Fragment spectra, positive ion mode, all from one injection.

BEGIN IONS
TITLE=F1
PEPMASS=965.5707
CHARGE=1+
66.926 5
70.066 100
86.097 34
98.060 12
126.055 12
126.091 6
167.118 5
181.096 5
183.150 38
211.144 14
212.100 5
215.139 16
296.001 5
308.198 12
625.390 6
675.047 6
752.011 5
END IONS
Tentative composition C45H77N10O13+. Retention time: 5.1 min.
Peak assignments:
  m/z 70.066 C4H8N+
  m/z 86.097 C5H12N+
  m/z 98.060 C5H8NO+
  m/z 126.055 C6H8NO2+
  m/z 126.091 C7H12NO+
  m/z 167.118 C9H15N2O+
  m/z 183.150 C10H19N2O+
  m/z 211.144 C11H19N2O2+
  m/z 215.139 C10H19N2O3+
  m/z 308.198 C16H26N3O3+
  m/z 625.390 C25H53N8O10+
Candidates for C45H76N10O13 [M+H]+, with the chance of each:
  CCC(C)C(N)C(=O)N1CCCC1C(=O)N1CCCC1C(=O)NC(CC(C)C)C(=O)NC(C(=O)NC(CCC(N)=O)C(=O)NC(C(=O)N1CCCC1C(=O)NC(C(=O)O)C(C)C)C(C)O)C(C)O, p=0.12
  other, p=0.88

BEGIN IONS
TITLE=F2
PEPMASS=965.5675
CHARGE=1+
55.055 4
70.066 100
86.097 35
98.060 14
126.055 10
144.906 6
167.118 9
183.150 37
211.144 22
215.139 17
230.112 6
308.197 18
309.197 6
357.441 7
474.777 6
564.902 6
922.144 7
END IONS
Tentative composition C45H77N10O13+. Retention time: 5.1 min.
Peak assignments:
  m/z 70.066 C4H8N+
  m/z 86.097 C5H12N+
  m/z 98.060 C5H8NO+
  m/z 126.055 C6H8NO2+
  m/z 167.118 C9H15N2O+
  m/z 183.150 C10H19N2O+
  m/z 211.144 C11H19N2O2+
  m/z 215.139 C10H19N2O3+
  m/z 308.197 C16H26N3O3+
  m/z 309.197 C20H25N2O+
Candidates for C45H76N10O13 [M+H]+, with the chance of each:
  CCC(C)C(N)C(=O)N1CCCC1C(=O)N1CCCC1C(=O)NC(CC(C)C)C(=O)NC(C(=O)NC(CCC(N)=O)C(=O)NC(C(=O)N1CCCC1C(=O)NC(C(=O)O)C(C)C)C(C)O)C(C)O, p=0.12
  other, p=0.88

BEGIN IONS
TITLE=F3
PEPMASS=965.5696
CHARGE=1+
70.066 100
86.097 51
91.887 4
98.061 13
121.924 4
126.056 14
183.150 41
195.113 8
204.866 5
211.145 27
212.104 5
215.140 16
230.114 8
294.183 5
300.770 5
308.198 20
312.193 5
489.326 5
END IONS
Tentative composition C45H77N10O13+. Retention time: 5.2 min.
Peak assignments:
  m/z 70.066 C4H8N+
  m/z 86.097 C5H12N+
  m/z 98.061 C5H8NO+
  m/z 126.056 C6H8NO2+
  m/z 183.150 C10H19N2O+
  m/z 195.113 C10H15N2O2+
  m/z 211.145 C11H19N2O2+
  m/z 215.140 C10H19N2O3+
  m/z 308.198 C16H26N3O3+
Candidates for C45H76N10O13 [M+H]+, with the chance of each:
  CCC(C)C(N)C(=O)N1CCCC1C(=O)N1CCCC1C(=O)NC(CC(C)C)C(=O)NC(C(=O)NC(CCC(N)=O)C(=O)NC(C(=O)N1CCCC1C(=O)NC(C(=O)O)C(C)C)C(C)O)C(C)O, p=0.12
  other, p=0.88

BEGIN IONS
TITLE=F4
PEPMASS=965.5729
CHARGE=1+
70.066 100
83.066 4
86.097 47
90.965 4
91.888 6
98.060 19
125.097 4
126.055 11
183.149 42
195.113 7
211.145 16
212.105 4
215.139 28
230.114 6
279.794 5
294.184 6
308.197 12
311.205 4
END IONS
Tentative composition C45H77N10O13+. Retention time: 5.3 min.
Peak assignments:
  m/z 70.066 C4H8N+
  m/z 86.097 C5H12N+
  m/z 98.060 C5H8NO+
  m/z 126.055 C6H8NO2+
  m/z 183.149 C10H19N2O+
  m/z 195.113 C10H15N2O2+
  m/z 211.145 C11H19N2O2+
  m/z 215.139 C10H19N2O3+
  m/z 230.114 C9H16N3O4+
  m/z 308.197 C16H26N3O3+
  m/z 311.205 C11H23N10O+
Candidates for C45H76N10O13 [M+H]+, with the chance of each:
  CCC(C)C(N)C(=O)N1CCCC1C(=O)N1CCCC1C(=O)NC(CC(C)C)C(=O)NC(C(=O)NC(CCC(N)=O)C(=O)NC(C(=O)N1CCCC1C(=O)NC(C(=O)O)C(C)C)C(C)O)C(C)O, p=0.12
  other, p=0.88

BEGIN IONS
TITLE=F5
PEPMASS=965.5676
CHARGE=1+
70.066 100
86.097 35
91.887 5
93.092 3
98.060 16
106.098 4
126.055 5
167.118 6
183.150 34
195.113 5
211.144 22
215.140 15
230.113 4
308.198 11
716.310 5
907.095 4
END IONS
Tentative composition C45H77N10O13+. Retention time: 5.3 min.
Peak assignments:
  m/z 70.066 C4H8N+
  m/z 86.097 C5H12N+
  m/z 98.060 C5H8NO+
  m/z 126.055 C6H8NO2+
  m/z 167.118 C9H15N2O+
  m/z 183.150 C10H19N2O+
  m/z 195.113 C10H15N2O2+
  m/z 211.144 C11H19N2O2+
  m/z 215.140 C10H19N2O3+
  m/z 230.113 C9H16N3O4+
  m/z 308.198 C16H26N3O3+
Candidates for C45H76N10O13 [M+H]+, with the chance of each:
  CCC(C)C(N)C(=O)N1CCCC1C(=O)N1CCCC1C(=O)NC(CC(C)C)C(=O)NC(C(=O)NC(CCC(N)=O)C(=O)NC(C(=O)N1CCCC1C(=O)NC(C(=O)O)C(C)C)C(C)O)C(C)O, p=0.12
  other, p=0.88

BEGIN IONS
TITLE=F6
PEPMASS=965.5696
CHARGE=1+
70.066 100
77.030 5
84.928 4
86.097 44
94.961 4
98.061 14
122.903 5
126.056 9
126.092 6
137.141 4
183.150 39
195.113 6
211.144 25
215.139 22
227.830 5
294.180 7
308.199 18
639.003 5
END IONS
Tentative composition C45H77N10O13+. Retention time: 5.3 min.
Peak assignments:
  m/z 70.066 C4H8N+
  m/z 86.097 C5H12N+
  m/z 98.061 C5H8NO+
  m/z 126.056 C6H8NO2+
  m/z 126.092 C7H12NO+
  m/z 183.150 C10H19N2O+
  m/z 195.113 C10H15N2O2+
  m/z 211.144 C11H19N2O2+
  m/z 215.139 C10H19N2O3+
  m/z 308.199 C18H28O4+•
Candidates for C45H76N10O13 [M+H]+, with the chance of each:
  CCC(C)C(N)C(=O)N1CCCC1C(=O)N1CCCC1C(=O)NC(CC(C)C)C(=O)NC(C(=O)NC(CCC(N)=O)C(=O)NC(C(=O)N1CCCC1C(=O)NC(C(=O)O)C(C)C)C(C)O)C(C)O, p=0.12
  other, p=0.88

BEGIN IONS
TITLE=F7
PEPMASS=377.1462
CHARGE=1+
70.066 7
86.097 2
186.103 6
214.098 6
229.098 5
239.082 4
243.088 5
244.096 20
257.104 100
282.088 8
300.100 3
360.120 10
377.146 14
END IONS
Likely Riboflavin, Cc1cc2nc3c(=O)[nH]c(=O)nc-3n(CC(O)C(O)C(O)CO)c2cc1C (C17H20N4O6, [M+H]+). Retention time: 5.3 min.
Peak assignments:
  m/z 70.066 C4H8N+
  m/z 186.103 C11H12N3+ (loss of C6H9NO6)
  m/z 214.098 C12H12N3O+ (loss of C5H9NO5)
  m/z 229.098 C13H13N2O2+ (loss of C4H8N2O4)
  m/z 243.088 C12H11N4O2+ (piece *n1c2nc(=O)[nH]c(=O)c-2nc2cc(C)c(C)cc21)
  m/z 244.096 C12H12N4O2+•
  m/z 257.104 C13H13N4O2+ (piece *Cn1c2nc(=O)[nH]c(=O)c-2nc2cc(C)c(C)cc21)
  m/z 282.088 C15H12N3O3+ (loss of C2H9NO3)
  m/z 360.120 C17H18N3O6+ (loss of NH3)
  m/z 377.146 C17H21N4O6+ (precursor)
Candidates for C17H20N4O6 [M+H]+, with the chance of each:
  Riboflavin, Cc1cc2nc3c(=O)[nH]c(=O)nc-3n(CC(O)C(O)C(O)CO)c2cc1C, p=0.81
  other, p=0.19

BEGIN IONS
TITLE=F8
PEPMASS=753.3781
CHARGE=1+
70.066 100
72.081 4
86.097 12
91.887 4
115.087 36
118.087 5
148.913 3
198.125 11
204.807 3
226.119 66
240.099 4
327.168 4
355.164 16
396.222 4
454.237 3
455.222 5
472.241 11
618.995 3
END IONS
Likely formula C33H52N8O12 ([M+H]+, ion C33H53N8O12+). Retention time: 5.3 min.
Peak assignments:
  m/z 70.066 C4H8N+
  m/z 72.081 C4H10N+
  m/z 86.097 C5H12N+
  m/z 115.087 C5H11N2O+
  m/z 118.087 C5H12NO2+
  m/z 198.125 C9H16N3O2+
  m/z 226.119 C10H16N3O3+
  m/z 355.164 C16H19N8O2+
  m/z 472.241 C20H34N5O8+
Candidates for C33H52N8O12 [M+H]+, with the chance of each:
  CC(C)CC(NC(=O)CNC(=O)C1CCC(=O)N1)C(=O)N1CCCC1C(=O)NC(CCC(N)=O)C(=O)NC(CCC(=O)O)C(=O)NC(C(=O)O)C(C)C (in silico), p=0.06
  CCC(C)C(NC(=O)CNC(=O)C1CCC(=O)N1)C(=O)N1CCCC1C(=O)NC(CCC(N)=O)C(=O)NC(CCC(=O)O)C(=O)NC(C(=O)O)C(C)C (in silico), p=0.04
  other, p=0.90

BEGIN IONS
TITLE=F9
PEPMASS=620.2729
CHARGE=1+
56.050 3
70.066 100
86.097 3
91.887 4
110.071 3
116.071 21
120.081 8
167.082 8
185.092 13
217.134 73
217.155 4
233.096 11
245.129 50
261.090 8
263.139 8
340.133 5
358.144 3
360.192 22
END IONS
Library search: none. Tentative formulas, best first: C32H38N5O8+ 0.10. By mass alone: 167.082 C8H11N2O2+, 120.081 C8H10N+, 116.071 C5H10NO2+, 70.066 C4H8N+. Commonly read as 70.066 (proline immonium), though other structures fit. Retention time: 5.4 min.

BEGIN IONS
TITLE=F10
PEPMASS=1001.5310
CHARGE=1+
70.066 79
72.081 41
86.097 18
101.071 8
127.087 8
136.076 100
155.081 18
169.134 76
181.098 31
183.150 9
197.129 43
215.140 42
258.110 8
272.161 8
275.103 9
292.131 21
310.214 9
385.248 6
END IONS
[M+H]+ of C47H72N10O14; probably CC(C)CC(NC(=O)C(NC(=O)C1CCCN1C(=O)C(CCC(=O)O)NC(=O)C(CCC(N)=O)NC(=O)C(N)Cc1ccc(O)cc1)C(C)C)C(=O)NCC(=O)N1CCCC1C(=O)NC(C(=O)O)C(C)C or a near isomer. Class: Carboxylic acids and derivatives. Retention time: 5.4 min.
Peak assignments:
  m/z 70.066 C4H8N+
  m/z 72.081 C4H10N+
  m/z 86.097 C5H12N+
  m/z 101.071 C4H9N2O+
  m/z 127.087 C6H11N2O+
  m/z 136.076 C8H10NO+
  m/z 155.081 C7H11N2O2+
  m/z 169.134 C9H17N2O+
  m/z 181.098 C9H13N2O2+
  m/z 183.150 C10H19N2O+
  m/z 197.129 C10H17N2O2+
  m/z 215.140 C10H19N2O3+
  m/z 272.161 C12H22N3O4+
  m/z 275.103 C14H15N2O4+
  m/z 292.131 C15H14N7+
  m/z 310.214 C16H28N3O3+
Candidates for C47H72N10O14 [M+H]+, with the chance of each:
  CC(C)CC(NC(=O)C(NC(=O)C1CCCN1C(=O)C(CCC(=O)O)NC(=O)C(CCC(N)=O)NC(=O)C(N)Cc1ccc(O)cc1)C(C)C)C(=O)NCC(=O)N1CCCC1C(=O)NC(C(=O)O)C(C)C, p=0.73
  other, p=0.27

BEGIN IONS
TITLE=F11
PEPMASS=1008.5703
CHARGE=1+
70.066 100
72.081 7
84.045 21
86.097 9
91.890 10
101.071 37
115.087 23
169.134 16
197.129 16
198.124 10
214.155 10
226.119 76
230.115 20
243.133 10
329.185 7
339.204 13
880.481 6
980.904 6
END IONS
Likely formula C46H77N11O14 ([M+H]+, ion C46H78N11O14+). Retention time: 5.4 min.
Peak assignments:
  m/z 70.066 C4H8N+
  m/z 72.081 C4H10N+
  m/z 84.045 C4H6NO+
  m/z 86.097 C5H12N+
  m/z 101.071 C4H9N2O+
  m/z 115.087 C5H11N2O+
  m/z 169.134 C9H17N2O+
  m/z 197.129 C10H17N2O2+
  m/z 198.124 C9H16N3O2+
  m/z 214.155 C10H20N3O2+
  m/z 226.119 C10H16N3O3+
  m/z 243.133 C9H17N5O3+•
Candidates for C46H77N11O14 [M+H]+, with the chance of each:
  CCC(C)C(NC(=O)C(CCC(=O)O)NC(=O)C(CC(C)C)NC(=O)C(CCC(N)=O)NC(=O)C1CCCN1C(=O)C(N)C(C)C)C(=O)NC(C(=O)N1CCCC1C(=O)NC(CC(N)=O)C(=O)O)C(C)C, p=0.27
  other, p=0.73

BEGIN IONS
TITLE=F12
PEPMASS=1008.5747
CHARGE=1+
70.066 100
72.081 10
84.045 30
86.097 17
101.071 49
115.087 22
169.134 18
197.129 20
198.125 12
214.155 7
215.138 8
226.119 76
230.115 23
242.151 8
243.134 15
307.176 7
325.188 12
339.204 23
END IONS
Likely formula C46H77N11O14 ([M+H]+, ion C46H78N11O14+). Retention time: 5.4 min.
Peak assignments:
  m/z 70.066 C4H8N+
  m/z 72.081 C4H10N+
  m/z 84.045 C4H6NO+
  m/z 86.097 C5H12N+
  m/z 101.071 C4H9N2O+
  m/z 115.087 C5H11N2O+
  m/z 169.134 C9H17N2O+
  m/z 197.129 C10H17N2O2+
  m/z 198.125 C9H16N3O2+
  m/z 214.155 C10H20N3O2+
  m/z 226.119 C10H16N3O3+
  m/z 230.115 C10H12N7+
  m/z 242.151 C11H20N3O3+
  m/z 243.134 C11H19N2O4+
Candidates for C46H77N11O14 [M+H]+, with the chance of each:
  CCC(C)C(NC(=O)C(CCC(=O)O)NC(=O)C(CC(C)C)NC(=O)C(CCC(N)=O)NC(=O)C1CCCN1C(=O)C(N)C(C)C)C(=O)NC(C(=O)N1CCCC1C(=O)NC(CC(N)=O)C(=O)O)C(C)C, p=0.27
  other, p=0.73

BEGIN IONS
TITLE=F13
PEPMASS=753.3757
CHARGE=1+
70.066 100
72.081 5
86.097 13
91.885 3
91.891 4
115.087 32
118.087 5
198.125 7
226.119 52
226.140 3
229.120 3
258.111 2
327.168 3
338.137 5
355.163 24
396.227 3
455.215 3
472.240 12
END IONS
Likely formula C33H52N8O12 ([M+H]+, ion C33H53N8O12+). Retention time: 5.4 min.
Peak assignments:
  m/z 70.066 C4H8N+
  m/z 72.081 C4H10N+
  m/z 86.097 C5H12N+
  m/z 115.087 C5H11N2O+
  m/z 118.087 C5H12NO2+
  m/z 226.119 C10H16N3O3+
  m/z 338.137 C16H16N7O2+
  m/z 472.240 C19H38NO12+
Candidates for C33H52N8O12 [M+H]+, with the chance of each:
  CC(C)CC(NC(=O)CNC(=O)C1CCC(=O)N1)C(=O)N1CCCC1C(=O)NC(CCC(N)=O)C(=O)NC(CCC(=O)O)C(=O)NC(C(=O)O)C(C)C (in silico), p=0.06
  CCC(C)C(NC(=O)CNC(=O)C1CCC(=O)N1)C(=O)N1CCCC1C(=O)NC(CCC(N)=O)C(=O)NC(CCC(=O)O)C(=O)NC(C(=O)O)C(C)C (in silico), p=0.04
  other, p=0.90

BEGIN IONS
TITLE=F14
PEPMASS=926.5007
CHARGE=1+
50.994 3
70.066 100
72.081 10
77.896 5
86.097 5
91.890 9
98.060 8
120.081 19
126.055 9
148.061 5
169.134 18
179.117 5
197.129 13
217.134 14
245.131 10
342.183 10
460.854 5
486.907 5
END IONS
[M+H]+ of C45H67N9O12; a weak lead is CCC(C)C(NC(=O)C(Cc1ccccc1)NC(=O)C1CCCN1C(=O)C1CCCN1C(=O)C(N)C(C)C)C(=O)NC(CCC(N)=O)C(=O)N1CCCC1C(=O)NC(CCC(=O)O)C(=O)O or something close to it. Retention time: 5.4 min.
Peak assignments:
  m/z 70.066 C4H8N+
  m/z 72.081 C4H10N+
  m/z 86.097 C5H12N+
  m/z 98.060 C5H8NO+
  m/z 120.081 C8H10N+
  m/z 126.055 C6H8NO2+
  m/z 148.061 C5H10NO4+
  m/z 169.134 C9H17N2O+
  m/z 197.129 C10H17N2O2+
  m/z 217.134 C13H17N2O+
  m/z 342.183 C19H24N3O3+
Candidates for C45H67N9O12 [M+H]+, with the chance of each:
  CCC(C)C(NC(=O)C(Cc1ccccc1)NC(=O)C1CCCN1C(=O)C1CCCN1C(=O)C(N)C(C)C)C(=O)NC(CCC(N)=O)C(=O)N1CCCC1C(=O)NC(CCC(=O)O)C(=O)O, p=0.15
  CC(C)CC(NC(=O)C(Cc1ccccc1)NC(=O)C1CCCN1C(=O)C1CCCN1C(=O)C(N)C(C)C)C(=O)NC(CCC(N)=O)C(=O)N1CCCC1C(=O)NC(CCC(=O)O)C(=O)O (in silico), p=0.04
  other, p=0.81

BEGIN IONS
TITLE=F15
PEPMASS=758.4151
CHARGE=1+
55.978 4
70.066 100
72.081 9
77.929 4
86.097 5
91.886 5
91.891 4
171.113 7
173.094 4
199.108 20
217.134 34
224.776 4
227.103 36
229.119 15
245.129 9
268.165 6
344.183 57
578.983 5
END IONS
Tentative composition C32H65NNaO17+. Another ion of the same compound would help confirm this. Retention time: 5.5 min.
Peak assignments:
  m/z 70.066 C4H8N+
  m/z 72.081 C4H10N+
  m/z 86.097 C5H12N+
  m/z 344.183 C17H28O7+•

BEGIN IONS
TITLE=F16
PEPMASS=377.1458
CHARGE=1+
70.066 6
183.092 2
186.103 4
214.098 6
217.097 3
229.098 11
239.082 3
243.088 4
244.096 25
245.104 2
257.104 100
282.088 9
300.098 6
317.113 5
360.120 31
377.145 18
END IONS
Likely Riboflavin, Cc1cc2nc3c(=O)[nH]c(=O)nc-3n(CC(O)C(O)C(O)CO)c2cc1C (C17H20N4O6, [M+H]+). Retention time: 5.5 min.
Peak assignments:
  m/z 70.066 C4H8N+
  m/z 186.103 C11H12N3+ (loss of C6H9NO6)
  m/z 214.098 C12H12N3O+ (loss of C5H9NO5)
  m/z 229.098 C13H13N2O2+ (loss of C4H8N2O4)
  m/z 243.088 C12H11N4O2+ (piece *n1c2nc(=O)[nH]c(=O)c-2nc2cc(C)c(C)cc21)
  m/z 244.096 C12H12N4O2+•
  m/z 257.104 C13H13N4O2+ (piece *Cn1c2nc(=O)[nH]c(=O)c-2nc2cc(C)c(C)cc21)
  m/z 282.088 C15H12N3O3+ (loss of C2H9NO3)
  m/z 300.098 C15H14N3O4+ (loss of C2H7NO2)
  m/z 317.113 C16H17N2O5+ (loss of CH4N2O)
  m/z 360.120 C17H18N3O6+ (loss of NH3)
  m/z 377.145 C17H21N4O6+ (precursor)
Candidates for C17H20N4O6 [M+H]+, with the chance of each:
  Riboflavin, Cc1cc2nc3c(=O)[nH]c(=O)nc-3n(CC(O)C(O)C(O)CO)c2cc1C, p=0.81
  other, p=0.19

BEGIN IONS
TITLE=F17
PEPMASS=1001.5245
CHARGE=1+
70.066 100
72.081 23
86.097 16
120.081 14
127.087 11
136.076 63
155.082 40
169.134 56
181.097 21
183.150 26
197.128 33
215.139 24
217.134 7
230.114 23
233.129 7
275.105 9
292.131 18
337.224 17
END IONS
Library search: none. No confident formula. By mass alone: 169.134 C9H17N2O+, 155.082 C7H11N2O2+, 136.076 C8H10NO+, 127.087 C6H11N2O+, 120.081 C8H10N+, 86.097 C5H12N+, 72.081 C4H10N+, 70.066 C4H8N+. Commonly read as 136.076 (tyrosine immonium), 86.097 (leucine or isoleucine immonium), 70.066 (proline immonium), though other structures fit. Retention time: 5.5 min.

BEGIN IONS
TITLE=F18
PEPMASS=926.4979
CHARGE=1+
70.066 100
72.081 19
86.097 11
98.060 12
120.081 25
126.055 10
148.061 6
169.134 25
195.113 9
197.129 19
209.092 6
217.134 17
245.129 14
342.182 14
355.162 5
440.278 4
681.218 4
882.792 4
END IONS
[M+H]+ of C45H67N9O12; a weak lead is CCC(C)C(NC(=O)C(Cc1ccccc1)NC(=O)C1CCCN1C(=O)C1CCCN1C(=O)C(N)C(C)C)C(=O)NC(CCC(N)=O)C(=O)N1CCCC1C(=O)NC(CCC(=O)O)C(=O)O or something close to it. Retention time: 5.5 min.
Peak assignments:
  m/z 70.066 C4H8N+
  m/z 72.081 C4H10N+
  m/z 86.097 C5H12N+
  m/z 98.060 C5H8NO+
  m/z 120.081 C8H10N+
  m/z 126.055 C6H8NO2+
  m/z 169.134 C9H17N2O+
  m/z 195.113 C10H15N2O2+
  m/z 197.129 C10H17N2O2+
  m/z 209.092 C10H13N2O3+
  m/z 217.134 C13H17N2O+
  m/z 245.129 C14H17N2O2+
  m/z 342.182 C19H24N3O3+
  m/z 355.162 C15H23N4O6+
Candidates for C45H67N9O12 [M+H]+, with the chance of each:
  CCC(C)C(NC(=O)C(Cc1ccccc1)NC(=O)C1CCCN1C(=O)C1CCCN1C(=O)C(N)C(C)C)C(=O)NC(CCC(N)=O)C(=O)N1CCCC1C(=O)NC(CCC(=O)O)C(=O)O, p=0.15
  CC(C)CC(NC(=O)C(Cc1ccccc1)NC(=O)C1CCCN1C(=O)C1CCCN1C(=O)C(N)C(C)C)C(=O)NC(CCC(N)=O)C(=O)N1CCCC1C(=O)NC(CCC(=O)O)C(=O)O (in silico), p=0.04
  other, p=0.81

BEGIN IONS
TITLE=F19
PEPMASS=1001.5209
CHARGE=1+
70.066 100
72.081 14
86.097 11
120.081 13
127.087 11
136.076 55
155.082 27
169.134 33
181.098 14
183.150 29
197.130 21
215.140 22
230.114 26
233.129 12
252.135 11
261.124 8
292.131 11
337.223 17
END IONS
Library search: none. No confident formula. By mass alone: 169.134 C9H17N2O+, 155.082 C7H11N2O2+, 136.076 C8H10NO+, 127.087 C6H11N2O+, 120.081 C8H10N+, 86.097 C5H12N+, 72.081 C4H10N+, 70.066 C4H8N+. Commonly read as 136.076 (tyrosine immonium), 70.066 (proline immonium), though other structures fit. Retention time: 5.5 min.

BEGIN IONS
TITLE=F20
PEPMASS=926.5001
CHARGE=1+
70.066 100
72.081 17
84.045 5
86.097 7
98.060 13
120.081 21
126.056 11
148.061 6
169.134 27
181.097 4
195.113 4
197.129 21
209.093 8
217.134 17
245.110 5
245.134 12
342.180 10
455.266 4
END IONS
[M+H]+ of C45H67N9O12; a weak lead is CCC(C)C(NC(=O)C(Cc1ccccc1)NC(=O)C1CCCN1C(=O)C1CCCN1C(=O)C(N)C(C)C)C(=O)NC(CCC(N)=O)C(=O)N1CCCC1C(=O)NC(CCC(=O)O)C(=O)O or something close to it. Retention time: 5.5 min.
Peak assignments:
  m/z 70.066 C4H8N+
  m/z 72.081 C4H10N+
  m/z 84.045 C4H6NO+
  m/z 86.097 C5H12N+
  m/z 98.060 C5H8NO+
  m/z 120.081 C8H10N+
  m/z 126.056 C6H8NO2+
  m/z 148.061 C5H10NO4+
  m/z 169.134 C9H17N2O+
  m/z 181.097 C9H13N2O2+
  m/z 195.113 C10H15N2O2+
  m/z 197.129 C10H17N2O2+
  m/z 209.093 C10H13N2O3+
  m/z 217.134 C13H17N2O+
  m/z 245.134 C19H17+
  m/z 342.180 C15H20N9O+
Candidates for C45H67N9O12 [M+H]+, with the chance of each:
  CCC(C)C(NC(=O)C(Cc1ccccc1)NC(=O)C1CCCN1C(=O)C1CCCN1C(=O)C(N)C(C)C)C(=O)NC(CCC(N)=O)C(=O)N1CCCC1C(=O)NC(CCC(=O)O)C(=O)O, p=0.15
  CC(C)CC(NC(=O)C(Cc1ccccc1)NC(=O)C1CCCN1C(=O)C1CCCN1C(=O)C(N)C(C)C)C(=O)NC(CCC(N)=O)C(=O)N1CCCC1C(=O)NC(CCC(=O)O)C(=O)O (in silico), p=0.04
  other, p=0.81

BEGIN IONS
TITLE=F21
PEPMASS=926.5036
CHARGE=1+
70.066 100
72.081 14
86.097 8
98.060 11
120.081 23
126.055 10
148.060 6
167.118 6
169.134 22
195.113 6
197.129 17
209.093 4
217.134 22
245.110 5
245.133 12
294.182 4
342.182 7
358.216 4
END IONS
[M+H]+ of C45H67N9O12; a weak lead is CCC(C)C(NC(=O)C(Cc1ccccc1)NC(=O)C1CCCN1C(=O)C1CCCN1C(=O)C(N)C(C)C)C(=O)NC(CCC(N)=O)C(=O)N1CCCC1C(=O)NC(CCC(=O)O)C(=O)O or something close to it. Retention time: 5.5 min.
Peak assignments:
  m/z 70.066 C4H8N+
  m/z 72.081 C4H10N+
  m/z 86.097 C5H12N+
  m/z 98.060 C5H8NO+
  m/z 120.081 C8H10N+
  m/z 126.055 C6H8NO2+
  m/z 148.060 C5H10NO4+
  m/z 167.118 C9H15N2O+
  m/z 169.134 C9H17N2O+
  m/z 195.113 C10H15N2O2+
  m/z 197.129 C10H17N2O2+
  m/z 209.093 C10H13N2O3+
  m/z 217.134 C13H17N2O+
  m/z 245.133 C19H17+
  m/z 342.182 C19H24N3O3+
  m/z 358.216 C9H28N9O6+
Candidates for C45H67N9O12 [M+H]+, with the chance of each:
  CCC(C)C(NC(=O)C(Cc1ccccc1)NC(=O)C1CCCN1C(=O)C1CCCN1C(=O)C(N)C(C)C)C(=O)NC(CCC(N)=O)C(=O)N1CCCC1C(=O)NC(CCC(=O)O)C(=O)O, p=0.15
  CC(C)CC(NC(=O)C(Cc1ccccc1)NC(=O)C1CCCN1C(=O)C1CCCN1C(=O)C(N)C(C)C)C(=O)NC(CCC(N)=O)C(=O)N1CCCC1C(=O)NC(CCC(=O)O)C(=O)O (in silico), p=0.04
  other, p=0.81

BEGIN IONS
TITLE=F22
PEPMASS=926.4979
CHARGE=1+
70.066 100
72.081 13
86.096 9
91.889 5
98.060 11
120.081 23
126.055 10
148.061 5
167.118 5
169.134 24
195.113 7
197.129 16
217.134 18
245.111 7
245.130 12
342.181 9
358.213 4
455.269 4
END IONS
[M+H]+ of C45H67N9O12; a weak lead is CCC(C)C(NC(=O)C(Cc1ccccc1)NC(=O)C1CCCN1C(=O)C1CCCN1C(=O)C(N)C(C)C)C(=O)NC(CCC(N)=O)C(=O)N1CCCC1C(=O)NC(CCC(=O)O)C(=O)O or something close to it. Retention time: 5.5 min.
Peak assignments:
  m/z 70.066 C4H8N+
  m/z 72.081 C4H10N+
  m/z 86.096 C5H12N+
  m/z 98.060 C5H8NO+
  m/z 120.081 C8H10N+
  m/z 126.055 C6H8NO2+
  m/z 148.061 C5H10NO4+
  m/z 167.118 C9H15N2O+
  m/z 169.134 C9H17N2O+
  m/z 195.113 C10H15N2O2+
  m/z 197.129 C10H17N2O2+
  m/z 217.134 C13H17N2O+
  m/z 245.130 C14H17N2O2+
  m/z 342.181 C19H24N3O3+
  m/z 358.213 C20H28N3O3+
Candidates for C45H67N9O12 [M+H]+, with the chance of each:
  CCC(C)C(NC(=O)C(Cc1ccccc1)NC(=O)C1CCCN1C(=O)C1CCCN1C(=O)C(N)C(C)C)C(=O)NC(CCC(N)=O)C(=O)N1CCCC1C(=O)NC(CCC(=O)O)C(=O)O, p=0.15
  CC(C)CC(NC(=O)C(Cc1ccccc1)NC(=O)C1CCCN1C(=O)C1CCCN1C(=O)C(N)C(C)C)C(=O)NC(CCC(N)=O)C(=O)N1CCCC1C(=O)NC(CCC(=O)O)C(=O)O (in silico), p=0.04
  other, p=0.81

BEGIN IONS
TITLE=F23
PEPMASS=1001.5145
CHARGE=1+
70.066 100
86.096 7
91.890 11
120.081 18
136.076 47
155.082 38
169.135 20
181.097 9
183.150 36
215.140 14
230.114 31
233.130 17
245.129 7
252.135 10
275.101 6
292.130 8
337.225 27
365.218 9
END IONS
Likely formula C50H68N10O12 ([M+H]+, ion C50H69N10O12+). A better scan would help confirm this. Retention time: 5.6 min.
Peak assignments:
  m/z 70.066 C4H8N+
  m/z 86.096 C5H12N+
  m/z 120.081 C8H10N+
  m/z 136.076 C8H10NO+
  m/z 155.082 C7H11N2O2+
  m/z 169.135 C9H17N2O+
  m/z 181.097 C9H13N2O2+
  m/z 183.150 C10H19N2O+
  m/z 215.140 C10H19N2O3+
  m/z 230.114 C9H16N3O4+
  m/z 233.130 C13H17N2O2+
  m/z 245.129 C14H17N2O2+
  m/z 252.135 C12H18N3O3+
  m/z 337.225 C17H29N4O3+
Candidates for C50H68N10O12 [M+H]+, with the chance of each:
  CCC(C)C(NC(=O)C1CCCN1C(=O)CNC(=O)C1CCCN1C(=O)C(Cc1ccccc1)NC(=O)C1CCCN1C(=O)C(N)Cc1ccc(O)cc1)C(=O)N1CCCC1C(=O)NC(CC(N)=O)C(=O)O, p=0.33
  other, p=0.67

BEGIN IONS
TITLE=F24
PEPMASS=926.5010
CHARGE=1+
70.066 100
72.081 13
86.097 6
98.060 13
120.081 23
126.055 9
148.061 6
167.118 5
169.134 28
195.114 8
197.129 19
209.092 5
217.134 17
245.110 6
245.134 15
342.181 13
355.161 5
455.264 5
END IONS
[M+H]+ of C45H67N9O12; a weak lead is CCC(C)C(NC(=O)C(Cc1ccccc1)NC(=O)C1CCCN1C(=O)C1CCCN1C(=O)C(N)C(C)C)C(=O)NC(CCC(N)=O)C(=O)N1CCCC1C(=O)NC(CCC(=O)O)C(=O)O or something close to it. Retention time: 5.6 min.
Peak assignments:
  m/z 70.066 C4H8N+
  m/z 72.081 C4H10N+
  m/z 86.097 C5H12N+
  m/z 98.060 C5H8NO+
  m/z 120.081 C8H10N+
  m/z 126.055 C6H8NO2+
  m/z 148.061 C5H10NO4+
  m/z 167.118 C9H15N2O+
  m/z 169.134 C9H17N2O+
  m/z 195.114 C10H15N2O2+
  m/z 197.129 C10H17N2O2+
  m/z 209.092 C10H13N2O3+
  m/z 217.134 C13H17N2O+
  m/z 245.134 C19H17+
  m/z 342.181 C19H24N3O3+
  m/z 455.264 C24H39O8+
Candidates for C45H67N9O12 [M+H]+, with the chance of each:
  CCC(C)C(NC(=O)C(Cc1ccccc1)NC(=O)C1CCCN1C(=O)C1CCCN1C(=O)C(N)C(C)C)C(=O)NC(CCC(N)=O)C(=O)N1CCCC1C(=O)NC(CCC(=O)O)C(=O)O, p=0.15
  CC(C)CC(NC(=O)C(Cc1ccccc1)NC(=O)C1CCCN1C(=O)C1CCCN1C(=O)C(N)C(C)C)C(=O)NC(CCC(N)=O)C(=O)N1CCCC1C(=O)NC(CCC(=O)O)C(=O)O (in silico), p=0.04
  other, p=0.81

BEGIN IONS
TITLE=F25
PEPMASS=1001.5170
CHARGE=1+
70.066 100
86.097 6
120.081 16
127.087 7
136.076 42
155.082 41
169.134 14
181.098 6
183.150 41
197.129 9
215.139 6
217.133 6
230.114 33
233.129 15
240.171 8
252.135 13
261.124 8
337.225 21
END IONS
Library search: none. No confident formula. By mass alone: 169.134 C9H17N2O+, 155.082 C7H11N2O2+, 136.076 C8H10NO+, 127.087 C6H11N2O+, 120.081 C8H10N+, 86.097 C5H12N+, 70.066 C4H8N+. Commonly read as 136.076 (tyrosine immonium), 120.081 (phenylalanine immonium), 70.066 (proline immonium), though other structures fit. Retention time: 5.6 min.

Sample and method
Species: Bifidobacterium longum subsp. infantis
Mass spectrometer: Q Exactive
Medium: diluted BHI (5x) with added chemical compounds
Extract: methanol-water (1:1)
Method: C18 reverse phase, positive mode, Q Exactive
Time: 48 h
Setting: anaerobic culture
Study: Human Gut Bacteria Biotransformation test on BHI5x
